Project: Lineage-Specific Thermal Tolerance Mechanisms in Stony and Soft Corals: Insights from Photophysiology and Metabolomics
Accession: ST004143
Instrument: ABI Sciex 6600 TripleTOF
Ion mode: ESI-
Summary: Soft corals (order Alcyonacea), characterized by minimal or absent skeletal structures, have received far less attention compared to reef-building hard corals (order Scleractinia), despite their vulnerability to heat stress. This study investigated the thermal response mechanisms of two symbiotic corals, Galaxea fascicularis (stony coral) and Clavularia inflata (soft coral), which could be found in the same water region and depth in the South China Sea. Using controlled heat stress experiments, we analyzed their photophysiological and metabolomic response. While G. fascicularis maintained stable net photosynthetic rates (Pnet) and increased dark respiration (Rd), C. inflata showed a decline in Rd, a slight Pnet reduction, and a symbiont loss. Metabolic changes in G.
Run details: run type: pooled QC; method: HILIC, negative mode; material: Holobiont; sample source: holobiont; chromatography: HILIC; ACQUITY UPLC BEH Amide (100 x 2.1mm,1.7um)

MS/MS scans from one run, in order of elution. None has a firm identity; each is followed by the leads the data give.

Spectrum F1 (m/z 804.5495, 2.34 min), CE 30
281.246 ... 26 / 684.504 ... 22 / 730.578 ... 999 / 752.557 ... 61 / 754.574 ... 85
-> Ion formula probably C46H79NO8P-.

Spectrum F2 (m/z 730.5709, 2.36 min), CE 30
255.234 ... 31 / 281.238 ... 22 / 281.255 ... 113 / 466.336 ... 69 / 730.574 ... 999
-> Ion formula probably C41H81NO7P-. A better scan would help confirm this.

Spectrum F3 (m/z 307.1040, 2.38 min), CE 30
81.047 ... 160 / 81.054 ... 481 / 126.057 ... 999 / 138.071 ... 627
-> Ion formula probably C12H19O9-. A better scan would help confirm this. Much of the strong signal is not assigned to this ion.

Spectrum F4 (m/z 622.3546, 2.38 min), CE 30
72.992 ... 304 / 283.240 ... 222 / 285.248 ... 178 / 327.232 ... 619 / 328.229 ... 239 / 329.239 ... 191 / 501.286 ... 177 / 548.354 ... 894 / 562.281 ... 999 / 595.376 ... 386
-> Losses from the precursor: C2H2O3 to 548.354. By mass alone: 72.992 C2HO3-.

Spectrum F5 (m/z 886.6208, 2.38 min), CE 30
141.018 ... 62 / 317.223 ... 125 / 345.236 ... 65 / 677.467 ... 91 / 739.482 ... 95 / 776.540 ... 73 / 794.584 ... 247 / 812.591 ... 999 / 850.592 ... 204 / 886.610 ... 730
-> Losses from the precursor: 2 H2O to 850.592. Ion formula probably C48H89NO11P-. This ion alone may not settle the call.

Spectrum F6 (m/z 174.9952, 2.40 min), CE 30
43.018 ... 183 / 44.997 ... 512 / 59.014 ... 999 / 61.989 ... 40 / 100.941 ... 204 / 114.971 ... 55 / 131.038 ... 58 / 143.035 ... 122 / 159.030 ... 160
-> Unassigned. The spectrum may be mixed.

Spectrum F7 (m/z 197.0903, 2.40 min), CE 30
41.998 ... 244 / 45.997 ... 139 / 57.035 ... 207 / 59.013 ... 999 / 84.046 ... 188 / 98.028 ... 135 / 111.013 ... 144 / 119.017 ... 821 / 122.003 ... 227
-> By mass alone: 84.046 C4H6NO-, 59.013 C2H3O2-, 57.035 C3H5O-. The spectrum may be mixed.

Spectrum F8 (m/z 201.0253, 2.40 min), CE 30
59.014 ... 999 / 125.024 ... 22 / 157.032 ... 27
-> No annotation.
